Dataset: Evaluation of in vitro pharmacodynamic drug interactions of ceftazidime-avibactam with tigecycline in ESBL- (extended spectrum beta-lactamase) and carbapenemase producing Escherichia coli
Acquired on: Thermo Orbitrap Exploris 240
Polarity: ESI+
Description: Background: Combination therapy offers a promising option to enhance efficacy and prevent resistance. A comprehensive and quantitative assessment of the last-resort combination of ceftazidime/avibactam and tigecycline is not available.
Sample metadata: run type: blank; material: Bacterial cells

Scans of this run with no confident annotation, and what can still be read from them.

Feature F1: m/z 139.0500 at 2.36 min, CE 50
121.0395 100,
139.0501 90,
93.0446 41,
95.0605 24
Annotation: [M+H]+ of C6H6N2O2, probably Urocanic acid, O=C(O)C=Cc1cnc[nH]1.
Peak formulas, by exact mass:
  93.0446: C5H5N2+
  95.0605: C5H7N2+
  121.0395: C6H5N2O+
  139.0501: C6H7N2O2+ precursor
Candidates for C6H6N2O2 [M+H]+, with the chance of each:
  Urocanic acid, O=C(O)C=Cc1cnc[nH]1 0.81
  other 0.19

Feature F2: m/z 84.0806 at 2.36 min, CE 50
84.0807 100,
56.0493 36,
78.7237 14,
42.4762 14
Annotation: Composition C5H10N+; not identified further. This scan alone may not settle the call.
Peak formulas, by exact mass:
  56.0493: C3H6N+
  84.0807: C5H10N+ precursor

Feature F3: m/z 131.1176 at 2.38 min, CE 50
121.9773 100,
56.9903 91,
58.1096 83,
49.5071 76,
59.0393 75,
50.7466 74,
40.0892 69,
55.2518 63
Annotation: Composition C6H15N2O+; not identified further. This scan alone may not settle the call. Some main peaks are unassigned, so the spectrum may be mixed.

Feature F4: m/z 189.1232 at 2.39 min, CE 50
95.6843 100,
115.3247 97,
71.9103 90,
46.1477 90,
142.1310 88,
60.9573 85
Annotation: Composition C8H17N2O3+; not identified further. This scan alone may not settle the call. Some main peaks are unassigned, so the spectrum may be mixed.

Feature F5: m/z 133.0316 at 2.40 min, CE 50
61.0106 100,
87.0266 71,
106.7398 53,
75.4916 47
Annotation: Composition C5H9O2S+; not identified further.
Peak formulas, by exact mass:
  61.0106: C2H5S+
  87.0266: C4H7S+

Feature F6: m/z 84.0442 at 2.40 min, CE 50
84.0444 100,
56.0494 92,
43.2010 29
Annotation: Composition C4H6NO+; not identified further. This scan alone may not settle the call. The spectrum may be mixed.
Peak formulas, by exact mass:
  56.0494: C3H6N+
  84.0444: C4H6NO+ precursor

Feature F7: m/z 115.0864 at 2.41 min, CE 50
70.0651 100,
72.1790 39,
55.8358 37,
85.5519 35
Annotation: Composition C5H11N2O+; not identified further. This scan alone may not settle the call. Some main peaks are unassigned, so the spectrum may be mixed.

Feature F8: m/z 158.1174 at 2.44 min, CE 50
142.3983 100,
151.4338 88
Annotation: Composition C8H16NO2+; not identified further. This scan alone may not settle the call. Some main peaks are unassigned, so the spectrum may be mixed.

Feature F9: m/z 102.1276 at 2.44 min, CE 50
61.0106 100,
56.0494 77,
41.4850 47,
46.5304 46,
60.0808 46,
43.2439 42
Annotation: C6H16N+; most likely C6H15N as [M+H]+. No structure assigned. Some main peaks are unassigned, so the spectrum may be mixed.

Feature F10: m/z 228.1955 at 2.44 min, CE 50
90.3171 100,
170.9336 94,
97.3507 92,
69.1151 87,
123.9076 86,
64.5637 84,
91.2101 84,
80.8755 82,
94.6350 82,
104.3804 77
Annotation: Tentative composition C13H26NO2+. Some main peaks are unassigned, so the spectrum may be mixed. The spectrum may be mixed.

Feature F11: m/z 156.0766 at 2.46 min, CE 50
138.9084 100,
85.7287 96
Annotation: Composition C6H10N3O2+; not identified further. This scan alone may not settle the call. Some main peaks are unassigned, so the spectrum may be mixed. The spectrum may be mixed.

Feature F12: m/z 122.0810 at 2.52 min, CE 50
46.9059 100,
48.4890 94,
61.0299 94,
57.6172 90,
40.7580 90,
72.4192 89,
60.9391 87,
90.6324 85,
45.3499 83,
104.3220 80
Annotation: Tentative composition C4H12NO3+. Some main peaks are unassigned, so the spectrum may be mixed.

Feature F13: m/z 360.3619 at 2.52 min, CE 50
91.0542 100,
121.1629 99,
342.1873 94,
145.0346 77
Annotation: Tentative composition C25H46N+. Some main peaks are unassigned, so the spectrum may be mixed.

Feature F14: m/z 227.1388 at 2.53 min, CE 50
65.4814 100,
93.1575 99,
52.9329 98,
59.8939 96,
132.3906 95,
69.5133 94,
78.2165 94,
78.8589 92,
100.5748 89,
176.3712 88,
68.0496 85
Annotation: Tentative composition C11H19N2O3+. This scan alone may not settle the call. Some main peaks are unassigned, so the spectrum may be mixed.

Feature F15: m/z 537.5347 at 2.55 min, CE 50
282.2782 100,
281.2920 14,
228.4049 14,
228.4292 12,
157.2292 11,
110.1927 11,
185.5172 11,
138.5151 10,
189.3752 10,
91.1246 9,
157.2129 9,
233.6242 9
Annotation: Composition C34H69N2O2+; not identified further.
